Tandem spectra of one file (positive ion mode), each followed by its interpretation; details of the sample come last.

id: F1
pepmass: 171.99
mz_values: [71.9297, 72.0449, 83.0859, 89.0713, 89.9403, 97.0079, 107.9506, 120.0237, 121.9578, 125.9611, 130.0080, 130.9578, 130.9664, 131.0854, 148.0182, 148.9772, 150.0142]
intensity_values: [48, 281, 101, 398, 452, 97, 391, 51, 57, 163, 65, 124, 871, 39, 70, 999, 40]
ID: Likely inorganic or metal-containing ion. (p = 0.80). It comes off at 3.7 min.

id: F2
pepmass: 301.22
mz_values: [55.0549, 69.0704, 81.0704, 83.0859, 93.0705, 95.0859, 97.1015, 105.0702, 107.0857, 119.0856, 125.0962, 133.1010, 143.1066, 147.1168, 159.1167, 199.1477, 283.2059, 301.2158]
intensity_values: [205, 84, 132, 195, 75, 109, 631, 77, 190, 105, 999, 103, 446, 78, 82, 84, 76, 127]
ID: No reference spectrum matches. No confident formula. By mass alone: 125.0962 C8H13O+, 97.1015 C7H13+, 95.0859 C7H11+, 93.0705 C7H9+, 83.0859 C6H11+, 81.0704 C6H9+, 69.0704 C5H9+, 55.0549 C4H7+. It comes off at 3.7 min.

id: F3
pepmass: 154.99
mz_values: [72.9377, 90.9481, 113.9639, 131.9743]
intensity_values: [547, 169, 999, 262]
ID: Likely inorganic or metal-containing ion. (p = 0.80). It comes off at 3.7 min.

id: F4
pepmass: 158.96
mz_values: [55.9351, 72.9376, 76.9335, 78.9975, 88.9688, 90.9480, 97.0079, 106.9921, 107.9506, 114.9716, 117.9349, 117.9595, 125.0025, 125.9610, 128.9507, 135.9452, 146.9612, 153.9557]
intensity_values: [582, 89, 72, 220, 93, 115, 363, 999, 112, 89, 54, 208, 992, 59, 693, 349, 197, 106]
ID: Likely inorganic or metal-containing ion. (p = 0.80). It comes off at 3.7 min.

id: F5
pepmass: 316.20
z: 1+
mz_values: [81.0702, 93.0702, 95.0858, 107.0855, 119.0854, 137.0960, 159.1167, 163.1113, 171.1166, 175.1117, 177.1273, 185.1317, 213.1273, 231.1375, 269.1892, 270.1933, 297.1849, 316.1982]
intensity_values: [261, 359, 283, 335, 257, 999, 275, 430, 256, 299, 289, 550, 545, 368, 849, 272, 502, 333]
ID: Ion formula probably C20H27O3+. What was isolated is the M+1 isotope of that ion. (p = 0.87). It comes off at 3.7 min.

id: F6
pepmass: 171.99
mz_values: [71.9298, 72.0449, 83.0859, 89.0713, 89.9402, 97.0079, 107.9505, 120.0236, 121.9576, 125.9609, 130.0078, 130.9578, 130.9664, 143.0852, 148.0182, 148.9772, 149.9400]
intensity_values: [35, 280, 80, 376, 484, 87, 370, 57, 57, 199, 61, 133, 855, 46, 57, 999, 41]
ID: Likely inorganic or metal-containing ion. (p = 0.80). It comes off at 3.7 min.

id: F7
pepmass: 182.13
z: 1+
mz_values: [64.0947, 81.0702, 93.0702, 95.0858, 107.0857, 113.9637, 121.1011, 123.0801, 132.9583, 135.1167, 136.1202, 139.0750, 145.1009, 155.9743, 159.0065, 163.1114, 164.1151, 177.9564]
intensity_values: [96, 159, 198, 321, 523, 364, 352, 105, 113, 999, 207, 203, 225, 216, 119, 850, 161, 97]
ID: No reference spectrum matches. No confident formula. By mass alone: 107.0857 C8H11+, 95.0858 C7H11+, 93.0702 C7H9+, 81.0702 C6H9+. It comes off at 3.7 min.

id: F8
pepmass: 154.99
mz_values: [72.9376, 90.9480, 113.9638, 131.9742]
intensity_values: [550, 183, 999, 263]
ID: Likely inorganic or metal-containing ion. (p = 0.80). It comes off at 3.8 min.

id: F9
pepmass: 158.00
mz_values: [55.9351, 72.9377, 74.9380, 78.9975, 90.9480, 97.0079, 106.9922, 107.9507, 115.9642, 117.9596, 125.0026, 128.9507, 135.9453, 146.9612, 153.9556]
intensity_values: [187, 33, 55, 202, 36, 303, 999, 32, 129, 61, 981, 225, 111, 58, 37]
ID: Likely inorganic or metal-containing ion. (p = 0.80). It comes off at 3.8 min.

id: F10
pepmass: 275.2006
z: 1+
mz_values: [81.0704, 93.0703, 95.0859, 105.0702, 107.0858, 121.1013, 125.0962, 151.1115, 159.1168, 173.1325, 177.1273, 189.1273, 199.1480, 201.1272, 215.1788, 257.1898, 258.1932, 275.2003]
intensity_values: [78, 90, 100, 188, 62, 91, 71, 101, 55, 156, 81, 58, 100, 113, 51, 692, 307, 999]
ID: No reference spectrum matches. No confident formula. By mass alone: 173.1325 C13H17+, 159.1168 C12H15+, 125.0962 C8H13O+, 107.0858 C8H11+, 105.0702 C8H9+, 95.0859 C7H11+, 93.0703 C7H9+, 81.0704 C6H9+. It comes off at 3.8 min.

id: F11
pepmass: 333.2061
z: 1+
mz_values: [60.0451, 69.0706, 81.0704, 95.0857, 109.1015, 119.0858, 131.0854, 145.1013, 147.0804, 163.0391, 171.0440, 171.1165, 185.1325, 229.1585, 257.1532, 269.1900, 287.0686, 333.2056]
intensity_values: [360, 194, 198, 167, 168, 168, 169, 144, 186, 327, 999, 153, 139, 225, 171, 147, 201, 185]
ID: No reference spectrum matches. No confident formula. By mass alone: 171.1165 C13H15+, 145.1013 C11H13+, 131.0854 C10H11+, 119.0858 C9H11+, 109.1015 C8H13+, 95.0857 C7H11+, 81.0704 C6H9+, 69.0706 C5H9+, 60.0451 C2H6NO+. It comes off at 3.8 min.

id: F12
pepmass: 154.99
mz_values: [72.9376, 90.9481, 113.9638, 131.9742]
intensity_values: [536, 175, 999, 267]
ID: Likely inorganic or metal-containing ion. (p = 0.80). It comes off at 3.8 min.

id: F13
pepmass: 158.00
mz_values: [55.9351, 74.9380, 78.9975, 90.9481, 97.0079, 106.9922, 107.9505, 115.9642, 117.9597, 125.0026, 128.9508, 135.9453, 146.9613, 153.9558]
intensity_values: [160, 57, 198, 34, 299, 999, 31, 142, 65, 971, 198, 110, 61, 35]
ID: Likely inorganic or metal-containing ion. (p = 0.80). It comes off at 3.8 min.

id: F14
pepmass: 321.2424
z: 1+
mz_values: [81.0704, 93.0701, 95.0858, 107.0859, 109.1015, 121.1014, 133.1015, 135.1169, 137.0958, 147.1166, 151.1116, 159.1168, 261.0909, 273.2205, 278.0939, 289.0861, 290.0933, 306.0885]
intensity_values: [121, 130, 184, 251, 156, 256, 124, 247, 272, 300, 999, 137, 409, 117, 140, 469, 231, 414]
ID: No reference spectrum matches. No confident formula. By mass alone: 159.1168 C12H15+, 147.1166 C11H15+, 109.1015 C8H13+, 107.0859 C8H11+, 95.0858 C7H11+, 93.0701 C7H9+, 81.0704 C6H9+. It comes off at 3.8 min.

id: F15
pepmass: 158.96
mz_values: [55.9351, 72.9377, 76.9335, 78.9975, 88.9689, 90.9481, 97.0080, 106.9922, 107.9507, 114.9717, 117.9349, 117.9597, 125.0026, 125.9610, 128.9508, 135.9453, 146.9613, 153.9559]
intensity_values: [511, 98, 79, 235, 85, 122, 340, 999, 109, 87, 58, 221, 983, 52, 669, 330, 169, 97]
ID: Likely inorganic or metal-containing ion. (p = 0.80). It comes off at 3.8 min.

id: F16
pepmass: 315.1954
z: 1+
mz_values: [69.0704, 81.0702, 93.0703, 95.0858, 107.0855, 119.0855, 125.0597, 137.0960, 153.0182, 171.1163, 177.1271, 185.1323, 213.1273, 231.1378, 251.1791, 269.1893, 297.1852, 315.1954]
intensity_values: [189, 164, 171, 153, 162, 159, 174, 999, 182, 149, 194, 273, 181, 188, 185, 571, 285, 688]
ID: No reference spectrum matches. No confident formula. By mass alone: 119.0855 C9H11+, 107.0855 C8H11+, 95.0858 C7H11+, 93.0703 C7H9+, 81.0702 C6H9+, 69.0704 C5H9+. It comes off at 3.9 min.

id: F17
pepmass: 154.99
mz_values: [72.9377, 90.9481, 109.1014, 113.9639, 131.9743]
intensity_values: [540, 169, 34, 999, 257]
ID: Likely inorganic or metal-containing ion. (p = 0.80). It comes off at 3.9 min.

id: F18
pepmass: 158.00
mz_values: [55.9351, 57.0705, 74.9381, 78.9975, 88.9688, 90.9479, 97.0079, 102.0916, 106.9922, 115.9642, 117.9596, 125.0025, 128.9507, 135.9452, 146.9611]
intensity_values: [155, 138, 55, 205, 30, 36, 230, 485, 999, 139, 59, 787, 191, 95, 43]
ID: Likely inorganic or metal-containing ion. A better scan would help confirm this. (p = 0.78). It comes off at 3.9 min.

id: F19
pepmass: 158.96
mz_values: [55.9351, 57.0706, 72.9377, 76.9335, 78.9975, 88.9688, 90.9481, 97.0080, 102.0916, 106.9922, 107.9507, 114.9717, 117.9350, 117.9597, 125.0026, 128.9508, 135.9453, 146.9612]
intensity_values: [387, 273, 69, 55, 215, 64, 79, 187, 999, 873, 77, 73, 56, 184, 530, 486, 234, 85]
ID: Likely calcium adduct ion: CaC4H2NO2Na+. (p = 0.69). It comes off at 3.9 min.

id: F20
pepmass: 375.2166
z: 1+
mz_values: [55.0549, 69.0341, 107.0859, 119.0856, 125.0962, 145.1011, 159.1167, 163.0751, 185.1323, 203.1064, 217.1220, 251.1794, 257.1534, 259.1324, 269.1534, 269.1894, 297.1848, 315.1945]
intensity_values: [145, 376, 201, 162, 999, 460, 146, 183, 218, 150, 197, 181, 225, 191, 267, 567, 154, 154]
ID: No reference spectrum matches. No confident formula. By mass alone: 159.1167 C12H15+, 145.1011 C11H13+, 125.0962 C8H13O+, 119.0856 C9H11+, 107.0859 C8H11+, 69.0341 C4H5O+, 55.0549 C4H7+. It comes off at 3.9 min.

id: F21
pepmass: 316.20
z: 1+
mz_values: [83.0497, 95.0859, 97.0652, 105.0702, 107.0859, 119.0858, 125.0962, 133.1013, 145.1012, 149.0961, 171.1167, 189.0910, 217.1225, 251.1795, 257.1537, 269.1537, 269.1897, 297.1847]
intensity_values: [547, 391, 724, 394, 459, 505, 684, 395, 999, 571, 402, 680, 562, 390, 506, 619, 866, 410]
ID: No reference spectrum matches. No confident formula. By mass alone: 171.1167 C13H15+, 149.0961 C10H13O+, 145.1012 C11H13+, 125.0962 C8H13O+, 119.0858 C9H11+, 107.0859 C8H11+, 105.0702 C8H9+, 97.0652 C6H9O+, 95.0859 C7H11+, 83.0497 C5H7O+. It comes off at 3.9 min.

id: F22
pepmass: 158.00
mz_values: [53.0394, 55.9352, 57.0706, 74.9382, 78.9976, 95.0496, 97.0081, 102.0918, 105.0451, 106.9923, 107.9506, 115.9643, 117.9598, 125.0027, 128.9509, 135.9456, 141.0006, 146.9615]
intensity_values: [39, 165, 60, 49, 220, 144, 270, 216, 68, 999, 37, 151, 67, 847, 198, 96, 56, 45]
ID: Likely inorganic or metal-containing ion. A better scan would help confirm this. (p = 0.78). It comes off at 3.9 min.

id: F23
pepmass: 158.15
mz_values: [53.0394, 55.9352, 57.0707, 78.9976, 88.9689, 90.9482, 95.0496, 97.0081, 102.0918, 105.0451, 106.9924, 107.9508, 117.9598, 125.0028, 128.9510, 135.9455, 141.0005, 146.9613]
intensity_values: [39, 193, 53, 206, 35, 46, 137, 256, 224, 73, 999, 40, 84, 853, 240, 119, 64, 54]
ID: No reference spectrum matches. No confident formula. It comes off at 3.9 min.

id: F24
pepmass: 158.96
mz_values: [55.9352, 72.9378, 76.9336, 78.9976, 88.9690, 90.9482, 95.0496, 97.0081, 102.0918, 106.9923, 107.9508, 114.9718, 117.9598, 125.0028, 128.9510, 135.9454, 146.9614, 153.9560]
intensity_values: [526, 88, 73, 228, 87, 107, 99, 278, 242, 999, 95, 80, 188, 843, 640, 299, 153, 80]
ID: Likely calcium adduct ion: CaC4H2NO2Na+. (p = 0.69). It comes off at 3.9 min.

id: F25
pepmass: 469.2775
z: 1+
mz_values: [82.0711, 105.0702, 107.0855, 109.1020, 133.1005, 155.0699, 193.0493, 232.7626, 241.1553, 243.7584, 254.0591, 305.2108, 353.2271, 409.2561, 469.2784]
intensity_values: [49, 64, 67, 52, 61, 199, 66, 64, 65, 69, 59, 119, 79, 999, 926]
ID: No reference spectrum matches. No confident formula. By mass alone: 109.1020 C8H13+, 107.0855 C8H11+, 105.0702 C8H9+. It comes off at 4.0 min.

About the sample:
Organism or sample type: Euphorbiaceae
Instrument: Q-Exactive Plus
Preparation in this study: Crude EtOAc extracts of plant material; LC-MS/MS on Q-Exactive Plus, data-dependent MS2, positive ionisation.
Extract: ethyl acetate
Method: Q-Exactive Plus, ddMS2, positive mode
Material: plant crude extract
Setting: New Caledonia
Project: New Caledonian Euphorbiaceae part2
